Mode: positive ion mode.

add_spectrum(id=1, z="1+", pepmass=585.4493, masses=[57.0704, 71.0858, 73.0287, 83.0857, 85.1014, 87.0442, 89.0599, 95.0857, 109.1016, 123.1172, 133.0865, 175.0735, 177.1131, 282.2793, 309.2782, 529.3892, 530.3931, 585.4497], heights=[3, 2, 1, 1, 2, 2, 11, 2, 1, 1, 5, 1, 3, 1, 3, 6, 2, 100], label=["C4H9+", "C5H11+", "C3H5O2+", "C6H11+", "C6H13+", "C4H7O2+", "", "C7H11+", "C8H13+", "C9H15+", "", "C9H12NaO2+", "", "", "", "C31H54NaO5+ loss of C4H8", "", "C35H62NaO5+ precursor"])
ID: C35H62NaO5+; most likely C35H62O5 as [M+Na]+. No structure assigned. Another ion of the same compound would help confirm this. tR 445 s.

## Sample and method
Instrument: Q-Exactive
Sample metadata: run type: blank
Project: assorted dataset
